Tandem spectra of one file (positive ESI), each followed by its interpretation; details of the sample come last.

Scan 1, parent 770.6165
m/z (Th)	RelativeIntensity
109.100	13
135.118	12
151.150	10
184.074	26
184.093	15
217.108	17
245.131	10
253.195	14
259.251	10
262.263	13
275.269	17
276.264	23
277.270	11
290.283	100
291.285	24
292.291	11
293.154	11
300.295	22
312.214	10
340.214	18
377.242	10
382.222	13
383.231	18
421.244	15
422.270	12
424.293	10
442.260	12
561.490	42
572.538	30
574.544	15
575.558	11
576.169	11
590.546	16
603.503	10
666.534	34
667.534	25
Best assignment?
Ion formula probably C44H84NO9+. This scan alone may not settle the call. Observed at 9.6 min.
Fragment ions: 109.100 C8H13+; 184.074 C12H10NO+; 217.108 C10H17O5+; 245.131 C19H17+; 253.195 C19H25+; 290.283 C20H36N+; 293.154 C20H21O2+; 312.214 C17H30NO4+; 382.222 C20H32NO6+; 421.244 C20H37O9+; 422.270 C27H36NO3+; 561.490 C36H65O4+; 572.538 C38H70NO2+; 575.558 C42H71+; 590.546 C38H72NO3+; 666.534 C39H72NO7+

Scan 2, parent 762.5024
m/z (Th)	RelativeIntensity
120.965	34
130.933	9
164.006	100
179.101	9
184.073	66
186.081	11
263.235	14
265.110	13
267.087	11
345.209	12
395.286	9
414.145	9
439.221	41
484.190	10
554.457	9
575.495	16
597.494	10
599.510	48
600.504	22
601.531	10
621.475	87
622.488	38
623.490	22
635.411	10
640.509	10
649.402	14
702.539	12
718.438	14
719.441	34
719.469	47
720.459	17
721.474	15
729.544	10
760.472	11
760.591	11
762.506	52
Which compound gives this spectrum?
Ion formula probably C41H74NNaO8P+. Class: Glycerophospholipids. Observed at 9.6 min.
Fragment ions: 622.488 C35H70NNaO4P+; 718.438 C38H66NNaO8P+; 720.459 C38H68NNaO8P+; 762.506 C41H74NNaO8P+ precursor

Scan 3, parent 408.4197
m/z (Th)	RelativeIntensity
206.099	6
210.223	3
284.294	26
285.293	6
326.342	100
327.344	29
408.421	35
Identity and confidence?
C27H54NO+; most likely C27H53NO as [M+H]+. No structure assigned. This scan alone may not settle the call. Observed at 9.6 min.
Candidates for C27H53NO [M+H]+, with the chance of each: 0.10 CCCCCCCCCCCCCCCCCC(=O)N(C(C)C)C1CCCCC1 (in silico); 0.90 something else
Fragment ions: 284.294 C18H38NO+; 326.342 C21H44NO+; 408.421 C27H54NO+ precursor

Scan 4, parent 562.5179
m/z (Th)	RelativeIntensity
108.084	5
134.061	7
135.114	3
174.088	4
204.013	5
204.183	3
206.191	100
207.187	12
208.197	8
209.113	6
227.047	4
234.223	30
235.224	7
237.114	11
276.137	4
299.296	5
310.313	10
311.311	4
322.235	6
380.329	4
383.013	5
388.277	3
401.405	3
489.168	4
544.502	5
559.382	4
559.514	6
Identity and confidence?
A weak lead: Cer 36:3;O2, C36H67NO3, [M+H]+. Observed at 9.9 min.
Fragment ions: 134.061 C8H8NO+; 206.191 C14H24N+; 234.223 C16H28N+; 299.296 C19H39O2+; 322.235 C19H32NO3+

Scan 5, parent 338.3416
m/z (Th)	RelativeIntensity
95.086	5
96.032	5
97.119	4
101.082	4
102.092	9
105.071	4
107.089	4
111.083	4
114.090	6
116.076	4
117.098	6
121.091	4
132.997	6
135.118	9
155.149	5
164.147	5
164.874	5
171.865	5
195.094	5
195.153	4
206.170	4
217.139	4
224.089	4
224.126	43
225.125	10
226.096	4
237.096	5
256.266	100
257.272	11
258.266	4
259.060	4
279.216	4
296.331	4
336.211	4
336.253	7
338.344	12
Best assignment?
Ion formula probably C22H44NO+. Some main peaks are unassigned, so the spectrum may be mixed. Observed at 9.7 min.

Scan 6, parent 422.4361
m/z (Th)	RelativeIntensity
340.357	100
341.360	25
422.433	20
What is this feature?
Likely N-cyclohexyldocosanamide, CCCCCCCCCCCCCCCCCCCCCC(=O)NC1CCCCC1 or a close isomer (C28H55NO, [M+H]+). Class: Fatty Acyls. Observed at 9.9 min.
Candidates for C28H55NO [M+H]+, with the chance of each: 0.72 N-cyclohexyldocosanamide, CCCCCCCCCCCCCCCCCCCCCC(=O)NC1CCCCC1; 0.28 something else
Fragment ions: 340.357 C22H46NO+; 422.433 C28H56NO+ precursor

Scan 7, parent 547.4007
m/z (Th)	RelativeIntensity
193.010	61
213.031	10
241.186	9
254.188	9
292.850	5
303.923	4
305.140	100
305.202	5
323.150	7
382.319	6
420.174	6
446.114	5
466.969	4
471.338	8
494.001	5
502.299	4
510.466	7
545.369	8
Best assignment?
C33H55O6+; most likely C33H54O6 as [M+H]+. No structure assigned. Class: Benzene and substituted derivatives. This scan alone may not settle the call. Observed at 9.9 min.
Candidates for C33H54O6 [M+H]+, with the chance of each: 0.30 trioctyl benzene-1,2,4-tricarboxylate, CCCCCCCCOC(=O)c1ccc(C(=O)OCCCCCCCC)c(C(=O)OCCCCCCCC)c1; 0.23 Tris(2-ethylhexyl)trimellitate, CCCCC(CC)COC(=O)c1ccc(C(=O)OCC(CC)CCCC)c(C(=O)OCC(CC)CCCC)c1; 0.03 CCCCCC(C)COC(=O)c1ccc(C(=O)OCCC(C)CCCC)c(C(=O)OCCCCC(C)CC)c1; 0.44 something else
Fragment ions: 305.140 C17H21O5+; 323.150 C17H23O6+

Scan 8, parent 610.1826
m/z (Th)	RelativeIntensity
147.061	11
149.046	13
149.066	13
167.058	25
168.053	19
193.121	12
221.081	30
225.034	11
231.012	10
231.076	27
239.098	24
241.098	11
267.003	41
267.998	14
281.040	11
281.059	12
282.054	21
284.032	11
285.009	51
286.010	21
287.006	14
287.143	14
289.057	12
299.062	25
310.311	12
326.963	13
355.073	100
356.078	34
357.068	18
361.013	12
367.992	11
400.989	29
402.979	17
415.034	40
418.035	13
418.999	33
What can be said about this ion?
Likely siloxane background ion. This scan alone may not settle the call. Observed at 10.2 min.

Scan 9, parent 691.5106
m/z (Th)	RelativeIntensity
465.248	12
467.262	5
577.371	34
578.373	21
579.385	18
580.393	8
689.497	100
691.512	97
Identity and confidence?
Ion formula probably C39H72NaO8+. Another ion of the same compound would help confirm this. Observed at 10.1 min.

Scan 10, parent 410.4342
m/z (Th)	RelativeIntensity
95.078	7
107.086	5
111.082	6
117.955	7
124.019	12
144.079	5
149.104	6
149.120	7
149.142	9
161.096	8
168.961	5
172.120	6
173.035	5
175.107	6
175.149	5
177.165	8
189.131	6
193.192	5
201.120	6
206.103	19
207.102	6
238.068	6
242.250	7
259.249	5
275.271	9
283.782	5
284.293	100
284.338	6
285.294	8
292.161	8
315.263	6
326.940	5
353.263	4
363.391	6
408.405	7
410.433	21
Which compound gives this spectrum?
C27H56NO+; most likely C27H55NO as [M+H]+. No structure assigned. Class: Fatty Acyls. Observed at 9.7 min.
Candidates for C27H55NO [M+H]+, with the chance of each: 0.38 N-nonyloctadecanamide, CCCCCCCCCCCCCCCCCC(=O)NCCCCCCCCC; 0.18 N-(7-methyloctyl)octadecanamide, CCCCCCCCCCCCCCCCCC(=O)NCCCCCCC(C)C; 0.44 something else
Fragment ions: 107.086 C8H11+; 177.165 C13H21+; 284.293 C18H38NO+; 410.433 C27H56NO+ precursor

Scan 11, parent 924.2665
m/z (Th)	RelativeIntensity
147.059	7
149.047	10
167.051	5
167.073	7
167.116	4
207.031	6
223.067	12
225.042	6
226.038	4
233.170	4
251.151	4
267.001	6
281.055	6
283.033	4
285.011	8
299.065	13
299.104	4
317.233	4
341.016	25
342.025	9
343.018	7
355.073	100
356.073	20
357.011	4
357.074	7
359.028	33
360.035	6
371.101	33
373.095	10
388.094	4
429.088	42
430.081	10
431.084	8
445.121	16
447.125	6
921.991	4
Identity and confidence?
Likely siloxane background ion. Observed at 10.0 min.

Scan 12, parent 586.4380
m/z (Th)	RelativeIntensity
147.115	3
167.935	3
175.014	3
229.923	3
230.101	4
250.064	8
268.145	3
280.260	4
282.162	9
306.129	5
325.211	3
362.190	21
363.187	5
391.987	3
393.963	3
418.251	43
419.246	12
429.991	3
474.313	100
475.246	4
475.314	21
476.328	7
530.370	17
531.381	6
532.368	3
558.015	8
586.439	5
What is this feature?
C36H61NO3P+; most likely C36H60NO3P as [M+H]+. No structure assigned. Class: Benzene and substituted derivatives. Observed at 9.8 min.
Candidates for C36H60NO3P [M+H]+, with the chance of each: 0.11 CCCCN(CCCC)P(=O)(Oc1ccc(C(C)(C)C)cc1C(C)(C)C)Oc1ccc(C(C)(C)C)cc1C(C)(C)C (in silico); 0.03 CC(C)(C)c1cc(C(C)(C)C)c(OP(N)(=O)Oc2c(C(C)(C)C)cc(C(C)(C)C)cc2C(C)(C)C)c(C(C)(C)C)c1 (in silico); 0.86 something else
Fragment ions: 362.190 C20H29NO3P+; 418.251 C24H37NO3P+; 474.313 C28H45NO3P+; 476.328 C28H47NO3P+; 586.439 C36H61NO3P+ precursor

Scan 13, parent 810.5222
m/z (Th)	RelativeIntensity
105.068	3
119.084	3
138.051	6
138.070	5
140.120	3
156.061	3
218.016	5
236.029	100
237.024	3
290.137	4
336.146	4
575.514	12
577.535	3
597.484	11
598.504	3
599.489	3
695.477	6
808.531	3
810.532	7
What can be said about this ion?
C42H78NNaO10P+; most likely C42H78NO10P as [M+Na]+. No structure assigned. Class: Glycerophospholipids. This scan alone may not settle the call. Observed at 10.1 min.
Candidates for C42H78NO10P [M+Na]+, with the chance of each: 0.38 CCCCCC=CCC=CCCCCCCCC(=O)OC(COC(=O)CCCCCCCCCCCCCCC)COP(=O)(O)OCCNC(C)C(=O)O; 0.62 something else
Fragment ions: 138.051 C5H9NNaO2+; 236.029 C5H12NNaO6P+; 810.532 C42H78NNaO10P+ precursor

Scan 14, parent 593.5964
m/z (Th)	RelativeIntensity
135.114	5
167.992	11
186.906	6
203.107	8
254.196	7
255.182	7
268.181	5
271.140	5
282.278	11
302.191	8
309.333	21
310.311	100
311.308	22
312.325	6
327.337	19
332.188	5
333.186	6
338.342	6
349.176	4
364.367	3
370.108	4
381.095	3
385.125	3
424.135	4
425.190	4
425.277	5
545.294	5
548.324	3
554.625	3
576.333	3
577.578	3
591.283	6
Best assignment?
Ion formula probably C38H77N2O2+. Class: Fatty Acyls. Observed at 9.6 min.
Candidates for C38H76N2O2 [M+H]+, with the chance of each: 0.38 CCCCCCCCCCCCCCCCCC(=O)NCCNC(=O)CCCCCCCCCCCCCCCCC; 0.08 CC(C)CCCCCCCCCCCCCCC(=O)NCCNC(=O)CCCCCCCCCCCCCCC(C)C; 0.54 something else
Fragment ions: 135.114 C5H15N2O2+; 282.278 C18H36NO+; 310.311 C20H40NO+; 312.325 C20H42NO+; 327.337 C20H43N2O+; 338.342 C22H44NO+

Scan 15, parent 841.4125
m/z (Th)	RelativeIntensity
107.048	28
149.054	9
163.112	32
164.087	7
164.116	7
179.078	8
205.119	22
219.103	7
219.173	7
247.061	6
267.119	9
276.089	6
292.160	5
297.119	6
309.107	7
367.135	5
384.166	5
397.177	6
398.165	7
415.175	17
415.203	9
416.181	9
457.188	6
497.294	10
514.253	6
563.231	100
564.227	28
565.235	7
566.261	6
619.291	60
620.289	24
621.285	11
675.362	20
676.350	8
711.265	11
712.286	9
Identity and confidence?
Composition C49H61O12+; not identified further. Observed at 9.8 min.

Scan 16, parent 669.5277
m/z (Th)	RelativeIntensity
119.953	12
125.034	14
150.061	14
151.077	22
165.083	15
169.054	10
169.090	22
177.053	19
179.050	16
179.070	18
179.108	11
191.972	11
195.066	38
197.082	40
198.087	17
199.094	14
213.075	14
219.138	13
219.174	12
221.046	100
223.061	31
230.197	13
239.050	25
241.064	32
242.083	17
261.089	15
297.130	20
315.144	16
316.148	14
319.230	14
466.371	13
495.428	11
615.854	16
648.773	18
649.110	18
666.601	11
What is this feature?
Ion formula probably C39H73O8+. This scan alone may not settle the call. Observed at 10.0 min.

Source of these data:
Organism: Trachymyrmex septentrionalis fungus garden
Acquired on: maXis
Extract: DCM:MeOH 2:1
Material: fungus garden
Method: C18 UHPLC, maXis Q-TOF ESI
Project: 20180213 NSF FGA metadata MassIVE
Tags: Fungus-growing Ants, Trachymyrmex septentrionalis
MassIVE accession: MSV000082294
